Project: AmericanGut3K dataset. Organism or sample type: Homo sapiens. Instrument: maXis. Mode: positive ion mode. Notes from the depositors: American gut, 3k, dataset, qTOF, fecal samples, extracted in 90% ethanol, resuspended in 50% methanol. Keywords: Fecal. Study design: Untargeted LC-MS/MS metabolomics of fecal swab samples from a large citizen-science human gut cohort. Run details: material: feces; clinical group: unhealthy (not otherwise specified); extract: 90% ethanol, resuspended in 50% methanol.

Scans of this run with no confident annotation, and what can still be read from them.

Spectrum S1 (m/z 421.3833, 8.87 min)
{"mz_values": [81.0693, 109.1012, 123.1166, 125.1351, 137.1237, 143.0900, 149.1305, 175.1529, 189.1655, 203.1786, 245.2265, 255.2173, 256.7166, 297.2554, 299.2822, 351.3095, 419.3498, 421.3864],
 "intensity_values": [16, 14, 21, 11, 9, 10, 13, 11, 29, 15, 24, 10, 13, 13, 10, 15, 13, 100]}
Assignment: Low-mass fragments fit 123.1166 C9H15+, 109.1012 C8H13+, 81.0693 C6H9+. Formula: undetermined. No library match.

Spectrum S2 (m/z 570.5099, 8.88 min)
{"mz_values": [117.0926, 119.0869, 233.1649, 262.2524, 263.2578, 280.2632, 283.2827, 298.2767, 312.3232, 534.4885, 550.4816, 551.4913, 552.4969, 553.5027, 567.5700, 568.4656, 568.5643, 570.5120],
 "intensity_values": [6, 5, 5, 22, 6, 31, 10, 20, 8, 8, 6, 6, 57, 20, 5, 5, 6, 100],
 "ann": ["", "", "", "C18H32N+", "", "C18H34NO+", "", "", "", "C34H64NO3+", "", "", "C34H66NO4+", "", "", "", "", "C34H68NO5+ (precursor)"]}
Assignment: Likely formula C34H67NO5 ([M+H]+, ion C34H68NO5+). A better scan would help confirm this.

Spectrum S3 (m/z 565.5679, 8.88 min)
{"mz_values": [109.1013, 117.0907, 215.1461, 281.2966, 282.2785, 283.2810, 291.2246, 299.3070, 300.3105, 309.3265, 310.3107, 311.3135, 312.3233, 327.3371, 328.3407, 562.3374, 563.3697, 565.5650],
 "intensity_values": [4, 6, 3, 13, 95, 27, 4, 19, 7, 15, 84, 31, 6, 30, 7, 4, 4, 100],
 "ann": ["", "C6H13O2+", "", "C18H37N2+", "C18H36NO+", "", "", "C18H39N2O+", "", "C20H41N2+", "C20H40NO+", "", "", "C20H43N2O+", "", "", "", "C36H73N2O2+ (precursor)"]}
Assignment: [M+H]+ of C36H72N2O2; probably N-[2-(hexadecanoylamino)ethyl]octadecanamide, CCCCCCCCCCCCCCCCCC(=O)NCCNC(=O)CCCCCCCCCCCCCCC or a near isomer.
Chance of each structure for C36H72N2O2 [M+H]+: N-[2-(hexadecanoylamino)ethyl]octadecanamide, CCCCCCCCCCCCCCCCCC(=O)NCCNC(=O)CCCCCCCCCCCCCCC 72%; other 28%

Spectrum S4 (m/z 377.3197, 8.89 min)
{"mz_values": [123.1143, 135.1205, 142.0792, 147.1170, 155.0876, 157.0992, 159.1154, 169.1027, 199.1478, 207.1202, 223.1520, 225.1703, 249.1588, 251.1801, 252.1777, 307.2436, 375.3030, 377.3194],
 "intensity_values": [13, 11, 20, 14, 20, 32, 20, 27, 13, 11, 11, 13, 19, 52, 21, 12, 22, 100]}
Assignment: The ion is C28H41+. A better scan would help confirm this.

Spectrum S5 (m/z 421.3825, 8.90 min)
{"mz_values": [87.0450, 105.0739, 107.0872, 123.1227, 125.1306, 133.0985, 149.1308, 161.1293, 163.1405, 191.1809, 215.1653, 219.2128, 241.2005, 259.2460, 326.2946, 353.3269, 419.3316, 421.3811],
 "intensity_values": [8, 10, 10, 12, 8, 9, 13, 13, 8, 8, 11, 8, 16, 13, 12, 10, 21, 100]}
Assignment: Ion formula probably C31H49+. A better scan would help confirm this.

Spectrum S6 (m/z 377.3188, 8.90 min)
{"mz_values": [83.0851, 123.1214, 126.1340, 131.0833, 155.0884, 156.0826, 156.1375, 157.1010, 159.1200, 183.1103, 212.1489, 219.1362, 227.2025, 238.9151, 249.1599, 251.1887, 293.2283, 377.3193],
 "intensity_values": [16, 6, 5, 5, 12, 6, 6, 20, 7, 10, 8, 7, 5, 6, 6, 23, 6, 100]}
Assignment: The ion is C28H41+. A better scan would help confirm this.

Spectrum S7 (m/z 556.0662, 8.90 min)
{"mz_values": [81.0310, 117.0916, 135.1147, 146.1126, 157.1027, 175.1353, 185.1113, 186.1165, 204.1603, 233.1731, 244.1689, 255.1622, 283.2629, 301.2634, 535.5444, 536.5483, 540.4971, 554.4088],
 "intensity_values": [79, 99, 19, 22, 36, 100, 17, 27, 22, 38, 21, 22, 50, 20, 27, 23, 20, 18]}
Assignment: Low-mass fragments fit 117.0916 C6H13O2+. Formula: undetermined. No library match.

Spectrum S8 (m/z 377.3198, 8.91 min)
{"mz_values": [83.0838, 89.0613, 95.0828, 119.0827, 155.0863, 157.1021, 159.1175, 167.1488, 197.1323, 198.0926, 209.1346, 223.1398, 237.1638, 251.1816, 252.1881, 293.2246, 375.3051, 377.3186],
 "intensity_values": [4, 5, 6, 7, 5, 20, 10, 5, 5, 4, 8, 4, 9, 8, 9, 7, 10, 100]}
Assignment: Ion formula probably C28H41+.

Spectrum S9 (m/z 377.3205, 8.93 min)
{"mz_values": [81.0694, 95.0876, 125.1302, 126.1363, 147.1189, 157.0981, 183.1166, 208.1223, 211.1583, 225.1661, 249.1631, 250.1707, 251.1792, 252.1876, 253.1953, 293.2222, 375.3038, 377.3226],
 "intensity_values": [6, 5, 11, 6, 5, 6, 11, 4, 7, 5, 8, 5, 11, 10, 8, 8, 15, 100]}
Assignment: Ion formula probably C28H41+.

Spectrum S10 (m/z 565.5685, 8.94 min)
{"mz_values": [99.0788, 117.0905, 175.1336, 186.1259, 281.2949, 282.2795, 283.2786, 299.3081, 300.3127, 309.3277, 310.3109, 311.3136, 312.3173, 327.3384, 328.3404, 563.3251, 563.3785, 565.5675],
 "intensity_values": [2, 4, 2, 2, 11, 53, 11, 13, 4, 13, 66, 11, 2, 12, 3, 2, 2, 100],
 "ann": ["", "C6H13O2+", "", "", "C18H37N2+", "C18H36NO+", "", "", "", "C20H41N2+", "C20H40NO+", "", "", "C20H43N2O+", "", "", "", "C36H73N2O2+ (precursor)"]}
Assignment: [M+H]+ of C36H72N2O2; probably N-[2-(hexadecanoylamino)ethyl]octadecanamide, CCCCCCCCCCCCCCCCCC(=O)NCCNC(=O)CCCCCCCCCCCCCCC or a near isomer.
Chance of each structure for C36H72N2O2 [M+H]+: N-[2-(hexadecanoylamino)ethyl]octadecanamide, CCCCCCCCCCCCCCCCCC(=O)NCCNC(=O)CCCCCCCCCCCCCCC 72%; other 28%

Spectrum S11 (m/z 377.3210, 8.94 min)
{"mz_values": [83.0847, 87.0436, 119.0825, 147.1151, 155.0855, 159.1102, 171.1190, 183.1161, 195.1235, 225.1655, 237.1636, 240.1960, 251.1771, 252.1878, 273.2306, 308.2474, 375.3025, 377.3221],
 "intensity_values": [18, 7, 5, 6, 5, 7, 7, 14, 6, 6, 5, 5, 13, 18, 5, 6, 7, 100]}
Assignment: Ion formula probably C28H41+.

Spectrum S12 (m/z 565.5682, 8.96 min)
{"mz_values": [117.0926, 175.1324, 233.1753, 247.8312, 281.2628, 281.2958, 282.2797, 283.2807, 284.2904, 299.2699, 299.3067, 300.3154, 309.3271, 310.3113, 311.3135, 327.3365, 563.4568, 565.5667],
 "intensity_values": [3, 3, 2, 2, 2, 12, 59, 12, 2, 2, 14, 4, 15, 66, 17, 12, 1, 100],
 "ann": ["", "", "", "", "", "C18H37N2+", "C18H36NO+", "", "", "", "C18H39N2O+", "", "C20H41N2+", "C20H40NO+", "", "C20H43N2O+", "", "C36H73N2O2+ (precursor)"]}
Assignment: [M+H]+ of C36H72N2O2; probably N-[2-(hexadecanoylamino)ethyl]octadecanamide, CCCCCCCCCCCCCCCCCC(=O)NCCNC(=O)CCCCCCCCCCCCCCC or a near isomer. Likely class: Fatty Acyls.
Chance of each structure for C36H72N2O2 [M+H]+: N-[2-(hexadecanoylamino)ethyl]octadecanamide, CCCCCCCCCCCCCCCCCC(=O)NCCNC(=O)CCCCCCCCCCCCCCC 72%; other 28%

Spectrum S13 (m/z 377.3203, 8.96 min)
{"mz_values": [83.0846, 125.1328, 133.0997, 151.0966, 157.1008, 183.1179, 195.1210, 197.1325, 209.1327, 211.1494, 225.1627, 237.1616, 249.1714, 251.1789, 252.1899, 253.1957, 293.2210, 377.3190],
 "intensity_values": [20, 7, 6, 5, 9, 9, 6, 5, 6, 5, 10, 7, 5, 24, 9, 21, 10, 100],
 "ann": ["C6H11+", "C9H17+", "", "", "C12H13+", "C14H15+", "", "C15H17+", "C16H17+", "C16H19+", "C17H21+", "", "", "C19H23+", "", "C19H25+", "", "C28H41+ (precursor)"]}
Assignment: Ion formula probably C28H41+. Likely class: Steroids and steroid derivatives.
Chance of each structure: 1alpha-hydroxyvitamin D2, C=C1C(=CC=C2CCCC3(C)C2CCC3C(C)C=CC(C)C(C)C)CC(O)CC1O as [M+H-2H2O]+ 24%; CC1=C(C=CC2=CCCC3(C)C2CCC3C(C)C=CC(C)C(C)C)CC(O)CC1O as [M+H-2H2O]+ 5%; Cc1c2c(cc3c1CCC1(C)C3=CCC1C(C)C=CC(C)C(C)C)CCCC2 as [M+H]+ 4%; other 67%

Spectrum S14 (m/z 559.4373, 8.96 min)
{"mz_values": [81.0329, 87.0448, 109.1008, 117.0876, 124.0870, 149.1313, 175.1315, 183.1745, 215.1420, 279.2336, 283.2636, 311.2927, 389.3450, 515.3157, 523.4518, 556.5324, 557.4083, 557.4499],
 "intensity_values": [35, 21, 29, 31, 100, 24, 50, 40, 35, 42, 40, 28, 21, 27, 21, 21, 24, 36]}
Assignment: Ion formula probably C35H59O5+. A better scan would help confirm this.

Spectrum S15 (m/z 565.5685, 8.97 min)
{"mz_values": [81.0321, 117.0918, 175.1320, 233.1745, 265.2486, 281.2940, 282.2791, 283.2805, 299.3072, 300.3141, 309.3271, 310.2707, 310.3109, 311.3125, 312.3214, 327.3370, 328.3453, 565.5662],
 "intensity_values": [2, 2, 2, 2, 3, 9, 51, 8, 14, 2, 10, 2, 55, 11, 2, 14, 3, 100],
 "ann": ["", "", "", "", "", "C18H37N2+", "C18H36NO+", "", "C18H39N2O+", "", "C20H41N2+", "", "C20H40NO+", "", "", "C20H43N2O+", "", "C36H73N2O2+ (precursor)"]}
Assignment: [M+H]+ of C36H72N2O2; probably N-[2-(hexadecanoylamino)ethyl]octadecanamide, CCCCCCCCCCCCCCCCCC(=O)NCCNC(=O)CCCCCCCCCCCCCCC or a near isomer. Likely class: Fatty Acyls.
Chance of each structure for C36H72N2O2 [M+H]+: N-[2-(hexadecanoylamino)ethyl]octadecanamide, CCCCCCCCCCCCCCCCCC(=O)NCCNC(=O)CCCCCCCCCCCCCCC 72%; other 28%

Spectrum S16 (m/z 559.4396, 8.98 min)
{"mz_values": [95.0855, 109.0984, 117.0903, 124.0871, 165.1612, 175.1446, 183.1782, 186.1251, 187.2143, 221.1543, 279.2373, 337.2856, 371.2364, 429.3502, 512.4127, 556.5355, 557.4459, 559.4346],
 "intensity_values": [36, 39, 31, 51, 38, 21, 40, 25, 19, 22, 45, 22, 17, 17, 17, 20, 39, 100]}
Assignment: Ion formula probably C35H59O5+. A better scan would help confirm this.

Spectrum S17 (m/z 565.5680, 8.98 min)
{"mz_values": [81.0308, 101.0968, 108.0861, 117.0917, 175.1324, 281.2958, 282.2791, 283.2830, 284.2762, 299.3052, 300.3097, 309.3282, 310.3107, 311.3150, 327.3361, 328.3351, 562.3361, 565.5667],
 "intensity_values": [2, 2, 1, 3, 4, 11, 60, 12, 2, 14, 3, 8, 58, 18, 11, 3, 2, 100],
 "ann": ["", "", "", "C6H13O2+", "", "C18H37N2+", "C18H36NO+", "", "", "C18H39N2O+", "", "C20H41N2+", "C20H40NO+", "", "C20H43N2O+", "", "", "C36H73N2O2+ (precursor)"]}
Assignment: [M+H]+ of C36H72N2O2; probably N-[2-(hexadecanoylamino)ethyl]octadecanamide, CCCCCCCCCCCCCCCCCC(=O)NCCNC(=O)CCCCCCCCCCCCCCC or a near isomer.
Chance of each structure for C36H72N2O2 [M+H]+: N-[2-(hexadecanoylamino)ethyl]octadecanamide, CCCCCCCCCCCCCCCCCC(=O)NCCNC(=O)CCCCCCCCCCCCCCC 72%; other 28%

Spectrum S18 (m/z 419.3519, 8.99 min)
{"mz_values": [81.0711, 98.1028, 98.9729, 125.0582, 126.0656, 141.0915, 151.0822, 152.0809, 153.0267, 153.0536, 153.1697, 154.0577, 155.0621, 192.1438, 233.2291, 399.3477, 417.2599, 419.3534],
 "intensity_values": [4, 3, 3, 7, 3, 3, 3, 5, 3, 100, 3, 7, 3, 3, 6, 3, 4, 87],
 "ann": ["", "", "", "", "", "", "", "", "", "C8H9O3+", "", "", "", "", "", "", "", "C27H47O3+ (precursor)"]}
Assignment: Likely formula C27H46O3 ([M+H]+, ion C27H47O3+). A better scan would help confirm this.

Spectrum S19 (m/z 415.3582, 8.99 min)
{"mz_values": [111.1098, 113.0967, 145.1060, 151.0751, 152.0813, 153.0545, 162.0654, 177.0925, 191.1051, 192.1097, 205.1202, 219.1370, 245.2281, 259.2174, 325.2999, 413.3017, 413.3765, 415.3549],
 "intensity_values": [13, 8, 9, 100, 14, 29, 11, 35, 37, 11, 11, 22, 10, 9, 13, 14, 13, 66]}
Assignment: Ion formula probably C28H47O2+. A better scan would help confirm this.

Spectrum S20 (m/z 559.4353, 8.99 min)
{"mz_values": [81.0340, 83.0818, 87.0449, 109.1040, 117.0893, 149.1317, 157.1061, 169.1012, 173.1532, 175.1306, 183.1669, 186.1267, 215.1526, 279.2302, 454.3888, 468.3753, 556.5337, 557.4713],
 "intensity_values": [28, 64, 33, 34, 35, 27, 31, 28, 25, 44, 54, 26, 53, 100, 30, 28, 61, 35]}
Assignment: Ion formula probably C35H59O5+.

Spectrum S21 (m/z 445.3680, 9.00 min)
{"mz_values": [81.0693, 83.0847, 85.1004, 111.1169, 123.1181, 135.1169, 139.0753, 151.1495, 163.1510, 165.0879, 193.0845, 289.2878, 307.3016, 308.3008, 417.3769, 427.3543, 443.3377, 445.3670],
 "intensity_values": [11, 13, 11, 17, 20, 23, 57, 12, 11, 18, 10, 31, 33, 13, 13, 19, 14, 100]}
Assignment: The ion is C29H49O3+.

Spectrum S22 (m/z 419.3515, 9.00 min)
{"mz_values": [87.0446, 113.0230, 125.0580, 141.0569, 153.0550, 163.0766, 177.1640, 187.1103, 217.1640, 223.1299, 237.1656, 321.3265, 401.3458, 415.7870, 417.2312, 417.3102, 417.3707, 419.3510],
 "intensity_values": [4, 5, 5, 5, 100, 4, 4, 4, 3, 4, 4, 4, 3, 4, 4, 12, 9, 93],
 "ann": ["C4H7O2+", "C5H5O3+", "", "", "C8H9O3+", "", "C13H21+", "", "", "", "", "", "", "", "", "", "", "C27H47O3+ (precursor)"]}
Assignment: Likely formula C27H46O3 ([M+H]+, ion C27H47O3+). A better scan would help confirm this.

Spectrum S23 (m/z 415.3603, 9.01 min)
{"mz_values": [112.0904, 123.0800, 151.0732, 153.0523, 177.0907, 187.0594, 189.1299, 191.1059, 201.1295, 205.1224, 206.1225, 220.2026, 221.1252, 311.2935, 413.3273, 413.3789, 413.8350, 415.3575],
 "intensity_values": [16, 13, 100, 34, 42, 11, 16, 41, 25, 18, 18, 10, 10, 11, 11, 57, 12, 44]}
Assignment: Formula: undetermined. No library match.

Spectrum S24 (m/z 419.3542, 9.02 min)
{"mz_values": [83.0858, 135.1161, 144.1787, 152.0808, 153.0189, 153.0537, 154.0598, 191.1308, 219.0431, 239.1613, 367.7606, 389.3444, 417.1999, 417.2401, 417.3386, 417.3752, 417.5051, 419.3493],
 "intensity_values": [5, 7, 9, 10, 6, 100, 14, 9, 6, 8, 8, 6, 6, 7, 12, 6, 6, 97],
 "ann": ["C6H11+", "C10H15+", "", "", "", "C8H9O3+", "", "", "", "", "", "", "", "", "", "", "", "C27H47O3+ (precursor)"]}
Assignment: Ion formula probably C27H47O3+. A better scan would help confirm this.

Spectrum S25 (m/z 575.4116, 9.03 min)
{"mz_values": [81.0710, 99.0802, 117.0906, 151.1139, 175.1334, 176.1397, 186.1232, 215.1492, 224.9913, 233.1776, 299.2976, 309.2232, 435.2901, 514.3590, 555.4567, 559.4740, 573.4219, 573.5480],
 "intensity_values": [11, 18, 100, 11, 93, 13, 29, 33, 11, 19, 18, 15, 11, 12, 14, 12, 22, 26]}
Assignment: Formula: undetermined. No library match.
